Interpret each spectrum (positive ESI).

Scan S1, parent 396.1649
peaks = [(227.107, 215, "C15H15O2+"), (229.123, 219, "C15H17O2+"), (241.122, 253, "C16H17O2+"), (243.138, 209), (255.102, 243, "C16H15O3+"), (255.138, 216, "C17H19O2+"), (269.154, 233, "C18H21O2+"), (273.113, 275, "C16H17O4+"), (287.129, 321, "C17H19O4+"), (297.113, 218, "C18H17O4+ (loss of CH9NO4)"), (297.149, 296), (301.108, 314, "C17H17O5+ (loss of C2H9NO3)"), (301.144, 239, "C18H21O4+ (loss of CH5NO4)"), (315.123, 605, "C18H19O5+ (loss of CH7NO3)"), (315.160, 575), (319.119, 209, "C17H19O6+ (loss of C2H7NO2)"), (333.134, 632, "C18H21O6+ (loss of CH5NO2)"), (333.171, 320), (343.118, 349, "C19H19O6+ (loss of 2 H2O + NH3)"), (343.155, 552), (347.114, 302, "C18H19O7+ (loss of CH7NO)"), (361.128, 999), (361.166, 936), (364.140, 261, "C18H22NO7+ (loss of CH4O)"), (378.155, 345, "C19H24NO7+ (loss of H2O)"), (379.139, 971, "C19H23O8+ (loss of NH3)"), (379.178, 642), (396.166, 455, "C19H26NO8+ precursor")]
Interpretation: Composition C19H26NO8+; not identified further. (p = 0.99). RT = 5.2 min

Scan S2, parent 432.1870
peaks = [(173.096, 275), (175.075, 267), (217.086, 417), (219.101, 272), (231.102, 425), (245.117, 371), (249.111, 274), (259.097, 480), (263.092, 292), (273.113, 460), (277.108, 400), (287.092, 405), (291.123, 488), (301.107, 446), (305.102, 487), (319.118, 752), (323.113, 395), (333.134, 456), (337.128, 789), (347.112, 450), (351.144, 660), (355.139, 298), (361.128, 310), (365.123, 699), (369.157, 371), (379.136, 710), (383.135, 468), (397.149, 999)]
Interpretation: Composition C19H30NO10+; not identified further. RT = 5.3 min

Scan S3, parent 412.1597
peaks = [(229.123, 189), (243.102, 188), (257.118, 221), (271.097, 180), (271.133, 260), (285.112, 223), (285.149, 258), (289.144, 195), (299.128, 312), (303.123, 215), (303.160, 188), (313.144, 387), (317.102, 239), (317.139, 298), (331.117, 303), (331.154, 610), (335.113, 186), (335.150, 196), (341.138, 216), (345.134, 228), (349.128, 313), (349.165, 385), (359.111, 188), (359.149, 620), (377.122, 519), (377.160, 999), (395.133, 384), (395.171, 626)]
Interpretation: C19H26NO9+; most likely C19H22O9 as [M+NH4]+. No structure assigned. RT = 5.2 min

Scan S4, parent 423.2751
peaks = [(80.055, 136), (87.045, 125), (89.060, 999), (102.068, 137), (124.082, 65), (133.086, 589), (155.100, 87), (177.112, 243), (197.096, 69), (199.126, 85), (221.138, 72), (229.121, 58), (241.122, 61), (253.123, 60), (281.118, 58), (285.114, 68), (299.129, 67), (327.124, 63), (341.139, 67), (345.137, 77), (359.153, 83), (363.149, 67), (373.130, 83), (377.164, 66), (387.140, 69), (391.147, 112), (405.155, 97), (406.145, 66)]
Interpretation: Tentative formulas, best first: C24H39O6+, score 0.10. By mass alone: 133.086 C6H13O3+, 89.060 C4H9O2+, 87.045 C4H7O2+. Commonly read as 133.086 (polyethylene glycol unit), 89.060 (polyethylene glycol unit), though other structures fit. RT = 5.2 min

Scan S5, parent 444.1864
peaks = [(215.107, 232, "C14H15O2+"), (243.102, 312, "C15H15O3+"), (257.117, 306), (271.097, 278), (275.128, 232, "C16H19O4+"), (285.113, 388, "C17H17O4+"), (289.107, 334), (299.128, 260, "C18H19O4+"), (303.123, 496, "C17H19O5+"), (313.107, 359, "C18H17O5+"), (317.102, 266, "C17H17O6+"), (317.139, 413, "C18H21O5+"), (321.134, 271, "C17H21O6+"), (331.118, 625, "C18H19O6+"), (335.150, 261, "C18H23O6+"), (345.133, 416), (349.129, 622, "C18H21O7+ (loss of C2H9NO3)"), (359.113, 370), (363.144, 703, "C19H23O7+ (loss of CH7NO3)"), (367.139, 284), (373.128, 249), (377.123, 595), (381.156, 452, "C19H25O8+ (loss of CH5NO2)"), (391.139, 706), (391.177, 276), (395.135, 374, "C19H23O9+ (loss of CH7NO)"), (409.148, 999), (427.162, 386, "C20H27O10+ (loss of NH3)")]
Interpretation: C20H30NO10+; most likely C20H26O10 as [M+NH4]+. No structure assigned. (p = 0.99). RT = 5.1 min

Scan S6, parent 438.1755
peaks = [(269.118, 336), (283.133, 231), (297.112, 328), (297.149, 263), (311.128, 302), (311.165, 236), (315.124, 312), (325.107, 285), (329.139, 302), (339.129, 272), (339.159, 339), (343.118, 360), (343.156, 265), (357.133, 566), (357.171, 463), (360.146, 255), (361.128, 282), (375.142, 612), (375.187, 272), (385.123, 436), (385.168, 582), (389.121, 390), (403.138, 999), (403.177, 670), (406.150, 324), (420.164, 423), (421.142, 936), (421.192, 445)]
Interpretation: Tentative composition C21H28NO9+. RT = 5.2 min

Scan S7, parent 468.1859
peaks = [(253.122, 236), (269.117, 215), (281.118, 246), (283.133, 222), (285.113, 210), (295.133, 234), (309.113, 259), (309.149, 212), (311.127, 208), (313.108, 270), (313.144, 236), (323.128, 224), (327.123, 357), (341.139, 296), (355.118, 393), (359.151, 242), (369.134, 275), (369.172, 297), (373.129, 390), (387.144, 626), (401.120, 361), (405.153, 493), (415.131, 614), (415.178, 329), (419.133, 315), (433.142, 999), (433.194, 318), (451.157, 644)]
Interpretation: Tentative composition C22H30NO10+. RT = 5.1 min

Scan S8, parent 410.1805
peaks = [(218.081, 236, "C12H12NO3+"), (227.107, 175, "C15H15O2+"), (241.123, 174, "C16H17O2+"), (246.076, 128, "C13H12NO4+"), (255.102, 133), (255.137, 145), (269.118, 194, "C17H17O3+"), (283.133, 216, "C18H19O3+"), (285.149, 156, "C18H21O3+"), (287.128, 174, "C17H19O4+"), (297.113, 152, "C18H17O4+"), (301.144, 242, "C18H21O4+"), (311.128, 215, "C19H19O4+ (loss of CH9NO4)"), (315.123, 227, "C18H19O5+ (loss of C2H9NO3)"), (329.139, 470, "C19H21O5+ (loss of CH7NO3)"), (333.135, 169, "C18H21O6+ (loss of C2H7NO2)"), (343.119, 162, "C19H19O6+ (loss of CH9NO2)"), (347.149, 511), (357.133, 374, "C20H21O6+ (loss of 2 H2O + NH3)"), (357.171, 193), (361.128, 199), (375.143, 999), (375.182, 191), (378.119, 136), (378.161, 172), (392.176, 167), (393.155, 869, "C20H25O8+ (loss of NH3)"), (410.176, 273)]
Interpretation: Composition C20H28NO8+; not identified further. (p = 0.97). RT = 5.2 min

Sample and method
Source given for the study: environmental samples
Instrument: Q Exactive
Preparation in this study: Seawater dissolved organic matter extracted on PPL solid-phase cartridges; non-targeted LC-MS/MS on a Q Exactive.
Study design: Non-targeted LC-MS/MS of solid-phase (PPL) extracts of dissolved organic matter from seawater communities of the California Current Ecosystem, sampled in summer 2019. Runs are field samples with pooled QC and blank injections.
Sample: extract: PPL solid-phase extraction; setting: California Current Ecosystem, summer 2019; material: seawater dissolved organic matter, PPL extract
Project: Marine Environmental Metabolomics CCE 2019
